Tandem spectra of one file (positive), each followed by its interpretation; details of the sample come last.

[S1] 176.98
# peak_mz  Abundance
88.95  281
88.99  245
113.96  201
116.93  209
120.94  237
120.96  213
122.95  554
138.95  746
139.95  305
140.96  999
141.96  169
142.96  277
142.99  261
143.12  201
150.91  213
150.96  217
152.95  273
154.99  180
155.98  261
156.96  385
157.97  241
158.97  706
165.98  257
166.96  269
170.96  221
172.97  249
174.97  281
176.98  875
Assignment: Likely inorganic or metal-containing ion. Observed at 2.2 min.

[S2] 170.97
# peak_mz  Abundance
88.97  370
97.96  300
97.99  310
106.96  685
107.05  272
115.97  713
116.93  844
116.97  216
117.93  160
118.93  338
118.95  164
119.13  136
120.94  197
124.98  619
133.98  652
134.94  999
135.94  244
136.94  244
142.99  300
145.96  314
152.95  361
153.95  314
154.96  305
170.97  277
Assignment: Likely inorganic or metal-containing ion. Observed at 2.3 min.

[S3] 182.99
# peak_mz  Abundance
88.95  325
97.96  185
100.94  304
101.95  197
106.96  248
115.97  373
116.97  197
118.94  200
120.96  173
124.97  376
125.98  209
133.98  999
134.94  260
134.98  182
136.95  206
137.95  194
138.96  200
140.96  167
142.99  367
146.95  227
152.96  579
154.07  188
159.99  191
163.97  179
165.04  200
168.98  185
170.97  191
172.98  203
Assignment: Likely inorganic or metal-containing ion. Observed at 2.3 min.

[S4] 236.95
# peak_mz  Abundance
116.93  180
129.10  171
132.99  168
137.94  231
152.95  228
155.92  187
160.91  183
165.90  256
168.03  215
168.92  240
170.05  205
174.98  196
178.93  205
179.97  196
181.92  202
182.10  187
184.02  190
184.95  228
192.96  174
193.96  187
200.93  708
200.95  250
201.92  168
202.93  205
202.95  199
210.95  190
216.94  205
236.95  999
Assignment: Likely inorganic or metal-containing ion. Observed at 2.3 min.

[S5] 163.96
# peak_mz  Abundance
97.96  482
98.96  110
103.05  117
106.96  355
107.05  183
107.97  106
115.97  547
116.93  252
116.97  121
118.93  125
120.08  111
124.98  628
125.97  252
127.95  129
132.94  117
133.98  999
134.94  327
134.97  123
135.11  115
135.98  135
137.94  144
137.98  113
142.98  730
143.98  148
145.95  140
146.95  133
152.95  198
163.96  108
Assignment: Likely inorganic or metal-containing ion. Observed at 2.3 min.

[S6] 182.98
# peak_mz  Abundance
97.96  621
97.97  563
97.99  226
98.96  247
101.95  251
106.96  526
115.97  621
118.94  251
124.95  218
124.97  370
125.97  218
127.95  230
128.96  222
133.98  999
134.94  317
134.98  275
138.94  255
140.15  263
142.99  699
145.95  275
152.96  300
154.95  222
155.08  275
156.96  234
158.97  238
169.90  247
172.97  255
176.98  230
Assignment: Likely inorganic or metal-containing ion. Observed at 2.3 min.

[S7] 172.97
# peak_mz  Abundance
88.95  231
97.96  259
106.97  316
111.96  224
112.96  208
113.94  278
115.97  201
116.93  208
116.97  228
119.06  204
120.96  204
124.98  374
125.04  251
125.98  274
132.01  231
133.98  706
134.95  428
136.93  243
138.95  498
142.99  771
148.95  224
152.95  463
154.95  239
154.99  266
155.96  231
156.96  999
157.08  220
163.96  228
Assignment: Likely inorganic or metal-containing ion. Observed at 2.4 min.

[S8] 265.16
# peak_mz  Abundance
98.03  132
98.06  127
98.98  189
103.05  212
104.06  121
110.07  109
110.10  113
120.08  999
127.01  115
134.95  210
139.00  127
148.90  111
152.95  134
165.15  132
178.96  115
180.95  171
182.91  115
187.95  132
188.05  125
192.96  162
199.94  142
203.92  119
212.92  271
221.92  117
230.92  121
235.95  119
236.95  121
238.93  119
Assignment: Tentative composition C14H21N2O3+. A better scan would help confirm this. Observed at 2.4 min.

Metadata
Species: Homo sapiens
MS platform: maXis
Sample metadata: method: Bruker maXis qTOF, positive mode, LC-MS/MS; clinical group: cystic fibrosis; extract: ethyl acetate then methanol; material: sputum
Data set: CF Sputum Samples Exacerbation Longitudinal
Keywords: cystic fibrosis, sputum
Accession: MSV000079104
